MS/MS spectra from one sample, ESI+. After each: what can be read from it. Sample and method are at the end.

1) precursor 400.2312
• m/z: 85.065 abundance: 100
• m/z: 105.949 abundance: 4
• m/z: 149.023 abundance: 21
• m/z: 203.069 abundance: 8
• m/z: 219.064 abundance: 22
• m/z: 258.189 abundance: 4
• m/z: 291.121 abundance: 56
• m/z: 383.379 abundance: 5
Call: Tentative composition C20H34NO7+. Confidence 0.79. Observed at 501 s.
Assigned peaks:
m/z 85.065 C5H9O+
m/z 149.023 C8H5O3+
m/z 203.069 C12H11O3+
m/z 219.064 C12H11O4+

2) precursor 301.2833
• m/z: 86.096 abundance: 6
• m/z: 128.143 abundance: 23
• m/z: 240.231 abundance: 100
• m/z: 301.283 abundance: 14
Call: Tentative composition C17H37N2O2+. Confidence 0.75. Observed at 528 s.
Assigned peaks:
m/z 86.096 C5H12N+
m/z 128.143 C8H18N+
m/z 240.231 C15H30NO+ (loss of C2H7NO)
m/z 301.283 precursor

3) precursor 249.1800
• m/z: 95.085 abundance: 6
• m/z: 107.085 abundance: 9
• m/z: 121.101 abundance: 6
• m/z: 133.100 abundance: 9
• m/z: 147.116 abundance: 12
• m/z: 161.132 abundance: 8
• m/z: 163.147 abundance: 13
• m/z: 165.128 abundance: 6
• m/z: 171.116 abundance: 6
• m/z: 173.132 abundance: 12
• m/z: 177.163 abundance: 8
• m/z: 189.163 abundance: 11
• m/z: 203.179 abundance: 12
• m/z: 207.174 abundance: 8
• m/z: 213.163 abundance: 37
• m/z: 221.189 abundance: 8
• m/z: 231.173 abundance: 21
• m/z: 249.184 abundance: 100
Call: No annotation. Observed at 592 s.

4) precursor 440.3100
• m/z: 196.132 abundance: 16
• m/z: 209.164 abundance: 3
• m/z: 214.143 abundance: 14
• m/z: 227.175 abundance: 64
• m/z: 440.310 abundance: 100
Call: Formula candidates: C23H42N3O5+ 0.89. If right, neutral C23H41N3O5, [M+H]+. Assuming C23H42N3O5+: fragment formulas: 227.175 C12H23N2O2+, 214.143 C11H20NO3+, 209.164 C12H21N2O+, 196.132 C11H18NO2+. Observed at 317 s.

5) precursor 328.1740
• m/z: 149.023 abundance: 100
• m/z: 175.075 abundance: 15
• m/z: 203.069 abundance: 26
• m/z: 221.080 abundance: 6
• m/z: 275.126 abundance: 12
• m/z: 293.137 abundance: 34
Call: C16H26NO6+; most likely C16H22O6 as [M+NH4]+. No structure assigned. Confidence 0.80. Observed at 376 s.
Candidates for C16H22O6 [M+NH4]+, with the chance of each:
bis(2-hydroxy-2-methylpropyl) benzene-1,4-dicarboxylate, CC(C)(O)COC(=O)c1ccc(C(=O)OCC(C)(C)O)cc1 0.10
bis(3-hydroxybutan-2-yl) benzene-1,4-dicarboxylate, CC(O)C(C)OC(=O)c1ccc(C(=O)OC(C)C(C)O)cc1 0.04
bis(2-hydroxybutyl) benzene-1,4-dicarboxylate, CCC(O)COC(=O)c1ccc(C(=O)OCC(O)CC)cc1 0.03
other 0.83
Assigned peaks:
m/z 149.023 C8H5O3+
m/z 175.075 C11H11O2+
m/z 275.126 C16H19O4+ (loss of 2 H2O + NH3)
m/z 293.137 C16H21O5+ (loss of H2O + NH3)

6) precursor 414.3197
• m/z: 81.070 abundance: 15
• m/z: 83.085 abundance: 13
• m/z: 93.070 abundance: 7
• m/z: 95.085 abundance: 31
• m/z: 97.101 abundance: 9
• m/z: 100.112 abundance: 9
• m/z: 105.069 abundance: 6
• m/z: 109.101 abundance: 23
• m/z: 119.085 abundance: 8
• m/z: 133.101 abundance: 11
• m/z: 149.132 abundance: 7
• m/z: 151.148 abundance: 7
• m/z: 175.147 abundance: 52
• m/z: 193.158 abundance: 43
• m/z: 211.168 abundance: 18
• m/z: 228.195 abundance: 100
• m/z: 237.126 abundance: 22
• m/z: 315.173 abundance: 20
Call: Tentative composition C23H44NO5+. Confidence 0.89. Observed at 585 s.
Assigned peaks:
m/z 81.070 C6H9+
m/z 83.085 C6H11+
m/z 93.070 C7H9+
m/z 95.085 C7H11+
m/z 97.101 C7H13+
m/z 100.112 C6H14N+
m/z 105.069 C8H9+
m/z 109.101 C8H13+
m/z 119.085 C9H11+
m/z 133.101 C10H13+
m/z 149.132 C11H17+
m/z 151.148 C11H19+
m/z 175.147 C13H19+
m/z 193.158 C13H21O+
m/z 211.168 C13H23O2+
m/z 228.195 C13H26NO2+

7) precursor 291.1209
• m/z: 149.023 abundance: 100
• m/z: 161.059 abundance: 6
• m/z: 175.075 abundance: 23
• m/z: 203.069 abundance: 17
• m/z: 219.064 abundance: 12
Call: Formula candidates: C16H19O5+ 0.67. If right, neutral C16H18O5, [M+H]+. Assuming C16H19O5+: main product ions: 219.064 C12H11O4+, 203.069 C12H11O3+, 175.075 C11H11O2+, 161.059 C10H9O2+, 149.023 C8H5O3+. Observed at 500 s.

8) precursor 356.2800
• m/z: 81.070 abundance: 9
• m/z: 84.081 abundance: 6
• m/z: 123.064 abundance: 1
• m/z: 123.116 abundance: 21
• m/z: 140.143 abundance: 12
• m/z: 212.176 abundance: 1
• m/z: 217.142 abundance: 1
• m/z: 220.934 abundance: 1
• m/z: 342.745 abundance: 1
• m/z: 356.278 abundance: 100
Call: Small ions: 140.143 C9H18N+, 123.116 C9H15+, 84.081 C5H10N+, 81.070 C6H9+. Often a marker: 84.081 (lysine or pipecolate immonium); isomers are possible. Observed at 458 s.

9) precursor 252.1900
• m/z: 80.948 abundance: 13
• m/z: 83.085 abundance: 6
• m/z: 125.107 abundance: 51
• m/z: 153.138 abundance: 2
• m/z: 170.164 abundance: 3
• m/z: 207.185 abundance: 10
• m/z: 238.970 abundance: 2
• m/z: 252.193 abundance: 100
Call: Not annotated. Observed at 452 s.

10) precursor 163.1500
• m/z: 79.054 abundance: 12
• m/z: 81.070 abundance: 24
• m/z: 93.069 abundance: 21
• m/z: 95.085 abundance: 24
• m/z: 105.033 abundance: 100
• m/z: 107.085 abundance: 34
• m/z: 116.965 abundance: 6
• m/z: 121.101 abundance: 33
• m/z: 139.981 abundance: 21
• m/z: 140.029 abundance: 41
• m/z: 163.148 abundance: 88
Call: Tentative composition C12H19+. Observed at 441 s.

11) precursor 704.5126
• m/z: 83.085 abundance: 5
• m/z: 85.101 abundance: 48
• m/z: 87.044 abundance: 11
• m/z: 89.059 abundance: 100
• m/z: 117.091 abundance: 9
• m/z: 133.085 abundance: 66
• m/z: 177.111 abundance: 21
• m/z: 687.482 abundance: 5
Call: Tentatively CCCCCCCCCCOCCOCCOCCOCCOCCOCCOCCOCCOCCOCCOCCOCCO or a related isomer (C34H70O13, [M+NH4]+). Confidence 0.54. Observed at 602 s.
Candidates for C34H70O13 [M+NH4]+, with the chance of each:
CCCCCCCCCCOCCOCCOCCOCCOCCOCCOCCOCCOCCOCCOCCOCCO 0.54
other 0.46
Assigned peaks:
m/z 83.085 C6H11+
m/z 85.101 C6H13+
m/z 87.044 C4H7O2+
m/z 89.059 C4H9O2+
m/z 117.091 C6H13O2+
m/z 133.085 C6H13O3+
m/z 177.111 C8H17O4+

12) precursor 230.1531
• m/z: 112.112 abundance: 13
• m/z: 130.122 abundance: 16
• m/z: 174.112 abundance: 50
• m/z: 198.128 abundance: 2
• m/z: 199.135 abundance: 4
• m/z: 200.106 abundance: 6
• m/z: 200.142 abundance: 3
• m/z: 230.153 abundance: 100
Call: Tentative composition C15H20NO+. Observed at 281 s.

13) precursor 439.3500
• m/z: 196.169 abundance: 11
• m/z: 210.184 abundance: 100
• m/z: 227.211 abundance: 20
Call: Formula candidates: C25H47N2O4+ 0.47. Observed at 602 s.

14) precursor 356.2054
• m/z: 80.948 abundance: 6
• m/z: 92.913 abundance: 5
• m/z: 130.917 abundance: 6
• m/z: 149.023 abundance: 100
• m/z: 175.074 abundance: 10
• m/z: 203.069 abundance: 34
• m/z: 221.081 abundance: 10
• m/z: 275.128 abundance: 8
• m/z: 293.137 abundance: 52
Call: C18H30NO6+; most likely C18H26O6 as [M+NH4]+. No structure assigned. Confidence 0.73. Observed at 375 s.
Assigned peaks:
m/z 149.023 C8H5O3+
m/z 175.074 C11H11O2+
m/z 293.137 C16H21O5+ (loss of C2H9NO)

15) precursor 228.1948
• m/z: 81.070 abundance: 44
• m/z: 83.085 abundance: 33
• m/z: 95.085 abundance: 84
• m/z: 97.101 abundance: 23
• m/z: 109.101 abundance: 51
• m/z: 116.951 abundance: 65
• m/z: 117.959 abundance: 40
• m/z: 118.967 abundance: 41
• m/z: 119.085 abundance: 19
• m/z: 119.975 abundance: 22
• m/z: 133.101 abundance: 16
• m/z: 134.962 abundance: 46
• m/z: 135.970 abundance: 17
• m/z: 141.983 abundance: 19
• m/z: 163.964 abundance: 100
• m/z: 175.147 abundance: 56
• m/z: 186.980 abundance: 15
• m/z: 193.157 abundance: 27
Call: Composition C13H26NO2+; not identified further. Observed at 598 s.

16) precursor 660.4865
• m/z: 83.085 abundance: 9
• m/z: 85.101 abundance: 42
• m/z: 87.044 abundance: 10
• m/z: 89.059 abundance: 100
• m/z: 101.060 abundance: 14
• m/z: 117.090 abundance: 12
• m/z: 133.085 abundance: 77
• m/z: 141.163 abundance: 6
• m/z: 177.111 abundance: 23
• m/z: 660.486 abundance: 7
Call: Tentatively CCCCCCCCCCOCCOCCOCCOCCOCCOCCOCCOCCOCCOCCOCCO or a related isomer (C32H66O12, [M+NH4]+). Class: Organooxygen compounds. Confidence 0.59. Observed at 602 s.
Candidates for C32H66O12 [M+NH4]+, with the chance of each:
CCCCCCCCCCOCCOCCOCCOCCOCCOCCOCCOCCOCCOCCOCCO 0.59
other 0.41
Assigned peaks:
m/z 83.085 C6H11+
m/z 85.101 C6H13+
m/z 87.044 C4H7O2+
m/z 89.059 C4H9O2+
m/z 101.060 C5H9O2+
m/z 117.090 C6H13O2+
m/z 133.085 C6H13O3+
m/z 141.163 C10H21+
m/z 177.111 C8H17O4+
m/z 660.486 precursor

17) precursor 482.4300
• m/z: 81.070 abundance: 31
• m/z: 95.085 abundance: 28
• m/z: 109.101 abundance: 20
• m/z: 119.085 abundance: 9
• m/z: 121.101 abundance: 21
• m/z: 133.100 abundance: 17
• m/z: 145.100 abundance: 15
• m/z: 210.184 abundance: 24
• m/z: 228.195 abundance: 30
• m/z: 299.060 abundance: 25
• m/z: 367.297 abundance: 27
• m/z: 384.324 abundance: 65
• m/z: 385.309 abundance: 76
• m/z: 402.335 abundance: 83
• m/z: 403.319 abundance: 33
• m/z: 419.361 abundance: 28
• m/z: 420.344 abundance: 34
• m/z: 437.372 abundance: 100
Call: Neutral losses: C2H7N to 437.372. Small ions: 145.100 C11H13+, 133.100 C10H13+, 121.101 C9H13+, 119.085 C9H11+, 109.101 C8H13+, 95.085 C7H11+, 81.070 C6H9+. Observed at 617 s.

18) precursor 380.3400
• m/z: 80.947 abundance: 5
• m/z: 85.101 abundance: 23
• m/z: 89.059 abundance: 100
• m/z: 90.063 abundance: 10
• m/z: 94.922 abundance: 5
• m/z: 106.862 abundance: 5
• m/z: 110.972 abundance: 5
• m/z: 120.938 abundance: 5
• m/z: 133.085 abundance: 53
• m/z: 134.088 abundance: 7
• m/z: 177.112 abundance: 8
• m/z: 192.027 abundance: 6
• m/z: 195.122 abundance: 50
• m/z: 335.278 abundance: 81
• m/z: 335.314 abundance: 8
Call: Small ions: 133.085 C6H13O3+, 89.059 C4H9O2+, 85.101 C6H13+. Often a marker: 133.085 (polyethylene glycol unit), 89.059 (polyethylene glycol unit); isomers are possible. Observed at 610 s.

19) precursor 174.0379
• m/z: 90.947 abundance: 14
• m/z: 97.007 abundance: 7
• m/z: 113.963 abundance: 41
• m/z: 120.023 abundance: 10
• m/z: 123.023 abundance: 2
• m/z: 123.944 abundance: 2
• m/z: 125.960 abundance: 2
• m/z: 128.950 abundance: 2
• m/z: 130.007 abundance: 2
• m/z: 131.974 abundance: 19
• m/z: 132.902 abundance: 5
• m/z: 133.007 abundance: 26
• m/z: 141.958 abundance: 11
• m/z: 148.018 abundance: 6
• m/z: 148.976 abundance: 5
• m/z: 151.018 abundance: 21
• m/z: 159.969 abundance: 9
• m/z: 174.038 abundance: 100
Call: Composition C5H5N5NaO+; not identified further. Another ion of the same compound would help confirm this. Some main peaks are unassigned, so the spectrum may be mixed. Observed at 53 s.

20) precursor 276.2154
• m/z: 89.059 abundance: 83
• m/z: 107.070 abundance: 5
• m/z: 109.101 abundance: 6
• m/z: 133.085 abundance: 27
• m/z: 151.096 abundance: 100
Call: Tentative composition C14H30NO4+. Confidence 0.83. Observed at 486 s.
Candidates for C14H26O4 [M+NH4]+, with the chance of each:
2-[2-(2-octa-2,7-dienoxyethoxy)ethoxy]ethanol, C=CCCCC=CCOCCOCCOCCO 0.17
other 0.83
Assigned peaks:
m/z 107.070 C4H11O3+
m/z 109.101 C8H13+
m/z 151.096 C6H15O4+

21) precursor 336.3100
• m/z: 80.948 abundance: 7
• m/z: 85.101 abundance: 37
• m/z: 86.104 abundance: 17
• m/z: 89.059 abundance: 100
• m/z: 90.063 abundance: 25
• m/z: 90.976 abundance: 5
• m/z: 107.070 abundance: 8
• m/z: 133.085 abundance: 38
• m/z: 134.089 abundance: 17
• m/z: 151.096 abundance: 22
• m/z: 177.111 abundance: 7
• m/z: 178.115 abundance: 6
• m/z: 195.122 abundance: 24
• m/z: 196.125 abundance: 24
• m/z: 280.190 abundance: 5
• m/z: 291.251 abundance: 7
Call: [M+NH4]+ of C18H38O4; probably Triethylene Glycol Monododecyl Ether, CCCCCCCCCCCCOCCOCCOCCO or a near isomer. Confidence 0.78. Observed at 609 s.
Candidates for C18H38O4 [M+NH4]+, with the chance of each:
Triethylene Glycol Monododecyl Ether, CCCCCCCCCCCCOCCOCCOCCO 0.31
other 0.69
Assigned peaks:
m/z 85.101 C6H13+
m/z 107.070 C4H11O3+
m/z 151.096 C6H15O4+
m/z 291.251 C16H35O4+ (loss of C2H7N)

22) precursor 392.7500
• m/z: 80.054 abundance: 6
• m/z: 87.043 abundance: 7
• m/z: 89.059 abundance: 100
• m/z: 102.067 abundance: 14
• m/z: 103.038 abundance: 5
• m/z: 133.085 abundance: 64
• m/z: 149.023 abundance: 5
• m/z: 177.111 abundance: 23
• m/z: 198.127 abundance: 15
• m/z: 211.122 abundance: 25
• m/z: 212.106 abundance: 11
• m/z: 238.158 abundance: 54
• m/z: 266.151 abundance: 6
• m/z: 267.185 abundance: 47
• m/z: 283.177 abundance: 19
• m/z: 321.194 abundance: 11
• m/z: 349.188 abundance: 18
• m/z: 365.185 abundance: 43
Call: Small ions: 133.085 C6H13O3+, 89.059 C4H9O2+, 87.043 C4H7O2+. Often a marker: 133.085 (polyethylene glycol unit), 89.059 (polyethylene glycol unit); isomers are possible. Observed at 304 s.

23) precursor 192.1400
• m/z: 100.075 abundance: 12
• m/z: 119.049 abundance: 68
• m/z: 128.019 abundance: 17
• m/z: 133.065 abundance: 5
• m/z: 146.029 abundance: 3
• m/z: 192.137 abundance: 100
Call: [M+H]+ of C12H17NO; best candidate, uncertain: DEET, CCN(CC)C(=O)c1cccc(C)c1. Confidence 0.53. Observed at 440 s.
Candidates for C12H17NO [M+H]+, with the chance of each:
DEET, CCN(CC)C(=O)c1cccc(C)c1 0.53
N,N-diethyl-4-methylbenzamide, CCN(CC)C(=O)c1ccc(C)cc1 0.04
other 0.43
Assigned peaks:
m/z 100.075 C5H10NO+ (loss of C7H8)
m/z 119.049 C8H7O+ (loss of C4H11N)
m/z 133.065 C9H9O+ (loss of C3H9N)
m/z 192.137 precursor

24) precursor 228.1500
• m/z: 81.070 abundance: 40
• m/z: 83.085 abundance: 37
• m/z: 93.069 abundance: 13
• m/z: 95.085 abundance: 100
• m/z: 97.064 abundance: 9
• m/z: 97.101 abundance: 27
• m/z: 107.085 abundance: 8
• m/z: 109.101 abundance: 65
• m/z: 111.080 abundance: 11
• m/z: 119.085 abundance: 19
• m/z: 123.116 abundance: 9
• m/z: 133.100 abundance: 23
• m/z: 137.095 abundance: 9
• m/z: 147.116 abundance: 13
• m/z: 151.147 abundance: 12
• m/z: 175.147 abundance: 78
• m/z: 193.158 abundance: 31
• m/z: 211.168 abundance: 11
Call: Small ions: 151.147 C11H19+, 147.116 C11H15+, 133.100 C10H13+, 123.116 C9H15+, 119.085 C9H11+, 109.101 C8H13+, 107.085 C8H11+, 97.101 C7H13+, 95.085 C7H11+, 93.069 C7H9+, 83.085 C6H11+, 81.070 C6H9+. Observed at 496 s.

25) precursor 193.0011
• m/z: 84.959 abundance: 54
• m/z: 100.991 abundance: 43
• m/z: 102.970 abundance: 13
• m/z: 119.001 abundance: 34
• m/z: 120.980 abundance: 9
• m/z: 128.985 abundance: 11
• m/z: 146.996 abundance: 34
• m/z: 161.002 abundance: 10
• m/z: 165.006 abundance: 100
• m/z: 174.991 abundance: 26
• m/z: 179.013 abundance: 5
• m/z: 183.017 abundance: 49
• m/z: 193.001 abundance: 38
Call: Likely calcium adduct ion: CaC4H9O6+. Confidence 0.97. Observed at 53 s.

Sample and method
Source given for the study: environmental samples
Mass spectrometer: Q Exactive
Method: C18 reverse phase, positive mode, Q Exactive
Extract: solid phase extraction (PPL), methanol
Material: soil dissolved organic matter
Dataset: Soil DOM
Repository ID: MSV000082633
